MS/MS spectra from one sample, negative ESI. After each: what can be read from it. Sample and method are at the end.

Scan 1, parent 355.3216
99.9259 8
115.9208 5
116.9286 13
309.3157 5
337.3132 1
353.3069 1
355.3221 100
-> Tentative composition C22H43O3-.

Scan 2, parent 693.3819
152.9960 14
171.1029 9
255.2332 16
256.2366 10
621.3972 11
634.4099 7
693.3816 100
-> A weak lead: PS 27:2;O2, C33H60NO12P, [M-H]-. The selected precursor is its M+1 isotope peak. Estimated probability 0.65.

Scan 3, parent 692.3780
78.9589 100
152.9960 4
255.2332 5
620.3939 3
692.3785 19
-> Ion C33H59NO12P-, likely [M-H]- of C33H60NO12P; structure open. Estimated probability 0.97.
Assigned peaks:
  692.3785 C33H59NO12P- (precursor)
  255.2332 C16H31O2-
  152.9960 C3H6O5P-
  78.9589 O3P-

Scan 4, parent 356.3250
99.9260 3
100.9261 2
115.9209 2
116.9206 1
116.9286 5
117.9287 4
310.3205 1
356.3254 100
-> Tentative composition C22H43O3-. The selected precursor is its M+1 isotope peak.

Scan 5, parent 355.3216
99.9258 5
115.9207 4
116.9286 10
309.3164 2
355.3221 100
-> Tentative composition C22H43O3-.

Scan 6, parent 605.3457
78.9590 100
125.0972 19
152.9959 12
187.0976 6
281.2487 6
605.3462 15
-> A weak lead: PA 27:2;O2, C30H55O10P, [M-H]-. Estimated probability 0.54.
Assigned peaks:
  605.3462 C30H54O10P- (precursor)
  281.2487 C18H33O2-
  187.0976 C9H15O4-
  152.9959 C3H6O5P-
  125.0972 C8H13O-
  78.9590 O3P-

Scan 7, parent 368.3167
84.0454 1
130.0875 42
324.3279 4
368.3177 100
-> [M-H]- of C22H43NO3; a weak lead is Leu-C16:0, CCCCCCCCCCCCCCCC(=O)NC(CC(C)C)C(=O)O or something close to it. Class: Carboxylic acids and derivatives. Estimated probability 0.51.
Chance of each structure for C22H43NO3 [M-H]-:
  Leu-C16:0, CCCCCCCCCCCCCCCC(=O)NC(CC(C)C)C(=O)O (51%)
  N-Palmitoyl isoleucine, CCCCCCCCCCCCCCCC(=O)NC(C(=O)O)C(C)CC (14%)
  6-(hexadecanoylamino)hexanoic acid, CCCCCCCCCCCCCCCC(=O)NCCCCCC(=O)O (9%)
  2-(hexadecanoylamino)hexanoic acid, CCCCCCCCCCCCCCCC(=O)NC(CCCC)C(=O)O (4%)
  other (22%)
Assigned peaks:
  368.3177 C22H42NO3- (precursor)
  324.3279 C21H42NO- (loss of CO2)
  130.0875 C6H12NO2-

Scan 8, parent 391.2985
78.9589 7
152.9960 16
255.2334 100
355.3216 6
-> Ion C22H44ClO3-, likely [M+Cl]- of C22H44O3; structure open. Another ion of the same compound would help confirm this. Estimated probability 0.80.
Assigned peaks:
  355.3216 C22H43O3- (loss of HCl)
  255.2334 C16H31O2- (loss of C6H13ClO)
  78.9589 CClO2-

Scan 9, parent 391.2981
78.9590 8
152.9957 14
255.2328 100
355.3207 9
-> Ion C22H44ClO3-, likely [M+Cl]- of C22H44O3; structure open. Class: Fatty Acyls. Another ion of the same compound would help confirm this. Estimated probability 0.80.
Assigned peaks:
  355.3207 C22H43O3- (loss of HCl)
  255.2328 C16H31O2- (loss of C6H13ClO)
  78.9590 CClO2-

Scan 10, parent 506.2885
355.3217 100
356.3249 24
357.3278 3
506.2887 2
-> Ion C24H45NO8P-, likely [M-H]- of C24H46NO8P; structure open. A better scan would help confirm this. Estimated probability 0.92.
Chance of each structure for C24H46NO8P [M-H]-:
  CCCCCCCCC=CCCCCCCCC(=O)OCC(O)COP(=O)(O)OCCNC=O (in silico) (11%)
  CCCCCCCCC=CCCCCCCCC(=O)OCC(C)OP(=O)(O)OCC(N)C(=O)O (5%)
  other (84%)
Assigned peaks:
  506.2887 C24H45NO8P- (precursor)
  355.3217 C22H43O3- (loss of C2H2NO5P)

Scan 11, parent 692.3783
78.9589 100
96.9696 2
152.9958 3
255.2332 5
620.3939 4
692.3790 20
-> Ion C33H59NO12P-, likely [M-H]- of C33H60NO12P; structure open. Class: Glycerophospholipids. Estimated probability 0.97.
Assigned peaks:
  692.3790 C33H59NO12P- (precursor)
  255.2332 C16H31O2-
  78.9589 O3P-

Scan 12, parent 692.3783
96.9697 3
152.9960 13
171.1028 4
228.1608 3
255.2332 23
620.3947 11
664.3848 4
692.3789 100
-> A weak lead: PS 27:2;O2, C33H60NO12P, [M-H]-. Estimated probability 0.71.
Assigned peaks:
  692.3789 C33H59NO12P- (precursor)
  664.3848 C32H59NO11P- (loss of CO)
  620.3947 C31H59NO9P- (loss of C2O3)
  255.2332 C16H31O2-
  228.1608 C12H22NO3-
  171.1028 C9H15O3-
  152.9960 C3H6O5P-
  96.9697 H2O4P-

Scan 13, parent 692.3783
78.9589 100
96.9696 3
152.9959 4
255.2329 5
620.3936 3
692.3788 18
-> Ion C33H59NO12P-, likely [M-H]- of C33H60NO12P; structure open. Class: Glycerophospholipids. Estimated probability 0.97.
Assigned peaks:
  692.3788 C33H59NO12P- (precursor)
  255.2329 C16H31O2-
  78.9589 O3P-

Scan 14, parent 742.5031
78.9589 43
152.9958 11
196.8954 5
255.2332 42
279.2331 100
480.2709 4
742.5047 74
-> Tentative composition C40H73NO9P-. Class: Glycerophospholipids. Estimated probability 0.72.
Assigned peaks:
  742.5047 C40H73NO9P- (precursor)
  279.2331 C18H31O2-
  255.2332 C16H31O2-
  152.9958 C3H6O5P-
  78.9589 O3P-

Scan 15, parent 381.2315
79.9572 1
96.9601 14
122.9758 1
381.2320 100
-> [M-H]- of C18H38O6S; a weak lead is 2-(2-tetradecoxyethoxy)ethyl hydrogen sulfate, CCCCCCCCCCCCCCOCCOCCOS(=O)(=O)O or something close to it. Class: Organic sulfuric acids and derivatives. Estimated probability 0.60.
Chance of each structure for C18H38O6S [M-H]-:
  2-(2-tetradecoxyethoxy)ethyl hydrogen sulfate, CCCCCCCCCCCCCCOCCOCCOS(=O)(=O)O (60%)
  other (40%)
Assigned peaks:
  381.2320 C18H37O6S- (precursor)
  122.9758 C2H3O4S-
  96.9601 HO4S-

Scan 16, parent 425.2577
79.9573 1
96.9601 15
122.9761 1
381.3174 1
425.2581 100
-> [M-H]- of C20H42O7S; a weak lead is 2-[2-(2-tetradecoxyethoxy)ethoxy]ethyl hydrogen sulfate, CCCCCCCCCCCCCCOCCOCCOCCOS(=O)(=O)O or something close to it. Class: Organic sulfuric acids and derivatives. Estimated probability 0.51.
Chance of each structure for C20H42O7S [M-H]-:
  2-[2-(2-tetradecoxyethoxy)ethoxy]ethyl hydrogen sulfate, CCCCCCCCCCCCCCOCCOCCOCCOS(=O)(=O)O (51%)
  other (49%)
Assigned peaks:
  425.2581 C20H41O7S- (precursor)
  122.9761 C2H3O4S-
  96.9601 HO4S-

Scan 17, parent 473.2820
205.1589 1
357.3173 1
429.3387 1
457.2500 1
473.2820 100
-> Tentative composition C28H42O4P-.

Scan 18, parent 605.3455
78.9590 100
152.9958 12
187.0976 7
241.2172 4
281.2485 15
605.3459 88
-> A weak lead: PA 27:2;O2, C30H55O10P, [M-H]-. Estimated probability 0.62.
Assigned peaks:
  605.3459 C30H54O10P- (precursor)
  281.2485 C18H33O2-
  241.2172 C15H29O2-
  187.0976 C9H15O4-
  152.9958 C3H6O5P-
  78.9590 O3P-

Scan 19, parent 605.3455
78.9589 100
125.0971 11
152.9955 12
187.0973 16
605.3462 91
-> A weak lead: PA 27:2;O2, C30H55O10P, [M-H]-. Estimated probability 0.54.
Assigned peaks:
  605.3462 C30H54O10P- (precursor)
  187.0973 C9H15O4-
  152.9955 C3H6O5P-
  125.0971 C8H13O-
  78.9589 O3P-

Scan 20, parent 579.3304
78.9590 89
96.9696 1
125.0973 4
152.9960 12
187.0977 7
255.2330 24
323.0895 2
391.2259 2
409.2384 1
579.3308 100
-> Probably PA 25:1;O2, C28H53O10P, as [M-H]-. Estimated probability 0.87.
Assigned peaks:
  579.3308 C28H52O10P- (precursor)
  255.2330 C16H31O2-
  187.0977 C9H15O4-
  152.9960 C3H6O5P-
  125.0973 C8H13O-
  78.9590 O3P-

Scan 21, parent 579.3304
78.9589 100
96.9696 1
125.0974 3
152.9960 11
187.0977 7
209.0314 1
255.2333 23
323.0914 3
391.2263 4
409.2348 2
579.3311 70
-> Probably PA 25:1;O2, C28H53O10P, as [M-H]-. Estimated probability 0.87.
Assigned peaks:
  579.3311 C28H52O10P- (precursor)
  255.2333 C16H31O2-
  187.0977 C9H15O4-
  152.9960 C3H6O5P-
  78.9589 O3P-

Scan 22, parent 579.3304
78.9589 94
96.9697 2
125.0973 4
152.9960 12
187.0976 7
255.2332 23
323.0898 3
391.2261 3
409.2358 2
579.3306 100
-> Probably PA 25:1;O2, C28H53O10P, as [M-H]-. Estimated probability 0.87.
Assigned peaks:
  579.3306 C28H52O10P- (precursor)
  255.2332 C16H31O2-
  187.0976 C9H15O4-
  152.9960 C3H6O5P-
  125.0973 C8H13O-
  78.9589 O3P-
